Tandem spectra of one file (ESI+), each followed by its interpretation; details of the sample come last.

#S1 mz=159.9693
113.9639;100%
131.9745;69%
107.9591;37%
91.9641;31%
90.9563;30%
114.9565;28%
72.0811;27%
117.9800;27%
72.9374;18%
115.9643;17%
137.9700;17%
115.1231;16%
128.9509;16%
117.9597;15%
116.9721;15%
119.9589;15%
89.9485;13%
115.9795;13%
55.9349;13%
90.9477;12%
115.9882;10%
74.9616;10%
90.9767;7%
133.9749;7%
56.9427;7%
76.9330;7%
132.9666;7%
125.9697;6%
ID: Likely inorganic or metal-containing ion. Retention time: 8.3 min.

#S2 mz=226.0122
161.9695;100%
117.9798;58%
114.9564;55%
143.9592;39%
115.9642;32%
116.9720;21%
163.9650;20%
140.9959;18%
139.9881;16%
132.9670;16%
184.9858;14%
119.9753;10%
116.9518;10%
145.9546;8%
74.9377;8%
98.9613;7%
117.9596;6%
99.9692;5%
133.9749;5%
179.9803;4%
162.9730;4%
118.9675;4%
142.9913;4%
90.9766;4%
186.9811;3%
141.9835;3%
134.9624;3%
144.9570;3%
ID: Likely inorganic or metal-containing ion. Retention time: 8.3 min.

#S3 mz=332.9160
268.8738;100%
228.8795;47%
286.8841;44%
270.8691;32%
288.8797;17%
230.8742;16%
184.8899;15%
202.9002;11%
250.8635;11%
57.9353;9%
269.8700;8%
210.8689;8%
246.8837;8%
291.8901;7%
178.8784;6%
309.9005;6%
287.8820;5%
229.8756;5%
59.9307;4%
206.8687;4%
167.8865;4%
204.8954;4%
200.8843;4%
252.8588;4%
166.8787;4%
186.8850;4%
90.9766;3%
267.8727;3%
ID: Likely inorganic or metal-containing ion. Retention time: 8.3 min.

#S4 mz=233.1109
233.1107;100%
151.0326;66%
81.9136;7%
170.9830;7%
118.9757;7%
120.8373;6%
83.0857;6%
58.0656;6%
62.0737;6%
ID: [M+H]+ of C13H16N2S; a weak lead is N-Cyclohexyl-1,3-benzothiazol-2-amine, c1ccc2sc(NC3CCCCC3)nc2c1 or something close to it. Retention time: 8.3 min.
Possible structures for C13H16N2S [M+H]+ (probability): N-Cyclohexyl-1,3-benzothiazol-2-amine, c1ccc2sc(NC3CCCCC3)nc2c1 (0.21); not listed (0.79)
Fragment ions: 233.1107: C13H17N2S+ precursor; 151.0326: C7H7N2S+ loss of C6H10; 83.0857: C6H11+ loss of C7H6N2S; 58.0656: C3H8N+ loss of C10H9NS

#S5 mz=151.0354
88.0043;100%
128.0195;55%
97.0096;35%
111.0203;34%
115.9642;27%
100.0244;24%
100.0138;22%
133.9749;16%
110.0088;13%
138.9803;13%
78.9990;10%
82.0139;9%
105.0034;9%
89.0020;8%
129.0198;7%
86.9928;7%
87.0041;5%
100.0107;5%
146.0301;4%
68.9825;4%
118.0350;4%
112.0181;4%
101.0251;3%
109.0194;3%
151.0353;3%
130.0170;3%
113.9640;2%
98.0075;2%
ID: Reads as magnesium adduct ion (MgC5H7N2O2+). This scan alone may not settle the call. Retention time: 8.3 min.

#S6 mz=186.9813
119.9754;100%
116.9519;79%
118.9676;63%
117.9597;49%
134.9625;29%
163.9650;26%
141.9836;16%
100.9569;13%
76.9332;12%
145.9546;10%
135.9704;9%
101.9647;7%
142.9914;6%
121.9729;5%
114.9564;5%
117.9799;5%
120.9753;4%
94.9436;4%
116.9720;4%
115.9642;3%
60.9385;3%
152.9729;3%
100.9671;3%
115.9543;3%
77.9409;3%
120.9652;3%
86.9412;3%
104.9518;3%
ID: Likely inorganic or metal-containing ion. Retention time: 8.3 min.

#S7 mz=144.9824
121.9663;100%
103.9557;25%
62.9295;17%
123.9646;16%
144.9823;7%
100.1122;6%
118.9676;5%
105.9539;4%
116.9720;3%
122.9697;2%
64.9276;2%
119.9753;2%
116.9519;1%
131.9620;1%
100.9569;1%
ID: Likely inorganic or metal-containing ion. Retention time: 8.3 min.

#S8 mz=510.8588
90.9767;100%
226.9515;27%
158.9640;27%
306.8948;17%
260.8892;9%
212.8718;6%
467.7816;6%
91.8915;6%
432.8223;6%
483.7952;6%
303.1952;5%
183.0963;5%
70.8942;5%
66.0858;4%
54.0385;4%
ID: Likely inorganic or metal-containing ion. Retention time: 8.3 min.

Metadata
Organism or sample type: Homo sapiens
Instrument: Q Exactive
Study design: Untargeted LC-MS metabolomics of human serum samples from a large collection. The runs include serum samples, blanks and pooled QC mixes across several plates, with no defined comparison groups.
Material: serum
Data set: U19 T1000 Serum Untargeted Metabolomics
